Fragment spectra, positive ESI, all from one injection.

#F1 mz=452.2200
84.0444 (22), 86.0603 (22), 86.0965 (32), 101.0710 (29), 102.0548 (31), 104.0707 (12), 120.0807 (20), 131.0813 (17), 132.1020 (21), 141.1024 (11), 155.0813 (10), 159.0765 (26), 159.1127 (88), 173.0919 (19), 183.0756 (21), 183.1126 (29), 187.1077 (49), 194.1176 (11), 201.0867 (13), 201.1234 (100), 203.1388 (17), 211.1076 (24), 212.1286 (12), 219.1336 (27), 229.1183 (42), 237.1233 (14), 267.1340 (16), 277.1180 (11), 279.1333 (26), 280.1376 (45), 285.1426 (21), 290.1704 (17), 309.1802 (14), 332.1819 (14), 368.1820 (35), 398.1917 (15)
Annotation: Formula candidates: C22H34N3O5S+, score 0.08. Low-mass fragments fit 102.0548 C4H8NO2+, 101.0710 C4H9N2O+, 86.0965 C5H12N+. Observed at 91 s.

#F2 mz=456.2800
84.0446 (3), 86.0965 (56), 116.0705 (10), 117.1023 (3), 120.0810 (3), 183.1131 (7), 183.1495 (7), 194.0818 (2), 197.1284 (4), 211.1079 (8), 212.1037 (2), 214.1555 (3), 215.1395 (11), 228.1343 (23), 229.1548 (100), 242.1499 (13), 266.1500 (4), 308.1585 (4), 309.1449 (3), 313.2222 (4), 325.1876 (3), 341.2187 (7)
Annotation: Ion C21H38N5O6+, likely [M+H]+ of C21H37N5O6; structure open. This scan alone may not settle the call. (p = 0.90). Observed at 137 s.
Candidates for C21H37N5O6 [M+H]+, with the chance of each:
Gln-Leu-Val-Pro, CC(C)CC(NC(=O)C(N)CCC(N)=O)C(=O)NC(C(=O)N1CCCC1C(=O)O)C(C)C, p=0.21
other, p=0.79

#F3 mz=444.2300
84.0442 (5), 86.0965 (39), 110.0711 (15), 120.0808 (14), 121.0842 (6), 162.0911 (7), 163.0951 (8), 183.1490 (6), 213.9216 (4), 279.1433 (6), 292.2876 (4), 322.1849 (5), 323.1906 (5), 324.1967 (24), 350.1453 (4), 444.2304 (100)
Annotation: Formula candidates: C24H34N3O3S+, score 0.10. Low-mass fragments fit 120.0808 C8H10N+, 86.0965 C5H12N+, 84.0442 C4H6NO+. Observed at 175 s.

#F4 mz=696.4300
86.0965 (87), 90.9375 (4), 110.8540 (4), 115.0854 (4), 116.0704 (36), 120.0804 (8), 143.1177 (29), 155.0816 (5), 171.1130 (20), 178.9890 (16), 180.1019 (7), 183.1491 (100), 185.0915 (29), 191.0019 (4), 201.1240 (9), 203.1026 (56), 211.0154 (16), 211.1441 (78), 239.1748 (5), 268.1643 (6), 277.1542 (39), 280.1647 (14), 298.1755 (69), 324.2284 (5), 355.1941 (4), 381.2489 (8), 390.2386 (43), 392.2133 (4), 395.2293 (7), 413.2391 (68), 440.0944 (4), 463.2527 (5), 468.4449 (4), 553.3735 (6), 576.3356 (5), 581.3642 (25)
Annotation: Low-mass fragments fit 120.0804 C8H10N+, 116.0704 C5H10NO2+, 86.0965 C5H12N+. Observed at 181 s.

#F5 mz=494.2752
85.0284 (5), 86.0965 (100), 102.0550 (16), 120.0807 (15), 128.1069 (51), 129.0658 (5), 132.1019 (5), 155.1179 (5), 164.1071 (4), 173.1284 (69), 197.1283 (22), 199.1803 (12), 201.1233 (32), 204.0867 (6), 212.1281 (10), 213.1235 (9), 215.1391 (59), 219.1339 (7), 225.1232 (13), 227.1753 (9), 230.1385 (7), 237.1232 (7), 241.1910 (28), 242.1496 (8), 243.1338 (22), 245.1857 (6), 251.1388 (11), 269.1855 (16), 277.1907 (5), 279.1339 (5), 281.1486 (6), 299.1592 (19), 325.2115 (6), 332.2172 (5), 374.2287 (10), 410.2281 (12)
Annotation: Low-mass fragments fit 120.0807 C8H10N+, 102.0550 C4H8NO2+, 86.0965 C5H12N+. Observed at 142 s.

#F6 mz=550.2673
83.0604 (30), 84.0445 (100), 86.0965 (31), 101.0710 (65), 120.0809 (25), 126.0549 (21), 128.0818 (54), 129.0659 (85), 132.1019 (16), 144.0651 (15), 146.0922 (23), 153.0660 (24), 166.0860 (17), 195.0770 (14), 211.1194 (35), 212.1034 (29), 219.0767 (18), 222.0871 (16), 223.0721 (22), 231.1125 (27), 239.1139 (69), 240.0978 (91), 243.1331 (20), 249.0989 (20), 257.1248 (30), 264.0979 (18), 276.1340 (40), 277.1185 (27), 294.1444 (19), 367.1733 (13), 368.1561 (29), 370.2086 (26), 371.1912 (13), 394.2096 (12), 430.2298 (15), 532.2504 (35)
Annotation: Ion formula probably C22H40N5O11+. This scan alone may not settle the call. (p = 0.64). Observed at 97 s.

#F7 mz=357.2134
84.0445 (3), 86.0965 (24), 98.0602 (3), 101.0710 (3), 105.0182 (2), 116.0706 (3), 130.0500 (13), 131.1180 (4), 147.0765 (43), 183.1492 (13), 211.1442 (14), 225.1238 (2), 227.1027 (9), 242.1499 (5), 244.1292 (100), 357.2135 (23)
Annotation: [M+H]+ of C16H28N4O5; a weak lead is Ile-Pro-Gln, CCC(C)C(N)C(=O)N1CCCC1C(=O)NC(CCC(N)=O)C(=O)O or something close to it. (p = 0.50). Observed at 49 s.
Candidates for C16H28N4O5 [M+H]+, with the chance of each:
Ile-Pro-Gln, CCC(C)C(N)C(=O)N1CCCC1C(=O)NC(CCC(N)=O)C(=O)O, p=0.12
Leu-Pro-Gln, CC(C)CC(N)C(=O)N1CCCC1C(=O)NC(CCC(N)=O)C(=O)O, p=0.12
other, p=0.76

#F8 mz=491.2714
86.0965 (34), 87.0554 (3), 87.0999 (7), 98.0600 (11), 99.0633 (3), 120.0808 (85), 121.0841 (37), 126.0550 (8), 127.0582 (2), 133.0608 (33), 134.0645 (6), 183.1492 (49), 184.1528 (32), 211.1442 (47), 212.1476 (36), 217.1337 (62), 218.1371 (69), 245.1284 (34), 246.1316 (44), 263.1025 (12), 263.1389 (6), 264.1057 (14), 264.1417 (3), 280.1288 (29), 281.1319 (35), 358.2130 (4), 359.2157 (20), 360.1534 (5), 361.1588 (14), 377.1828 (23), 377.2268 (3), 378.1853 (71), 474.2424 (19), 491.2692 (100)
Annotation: Formula candidates: C25H39N4O4S+, score 0.09. Low-mass fragments fit 120.0808 C8H10N+, 86.0965 C5H12N+. Observed at 139 s.

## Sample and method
Organism or sample type: Zea mays, Bacillus subtilis
Instrument: Q-Exactive
Preparation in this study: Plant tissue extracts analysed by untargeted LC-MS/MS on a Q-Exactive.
Sample metadata: time: time point T1; material: seed
Study: Corn Time Laps II
Keywords: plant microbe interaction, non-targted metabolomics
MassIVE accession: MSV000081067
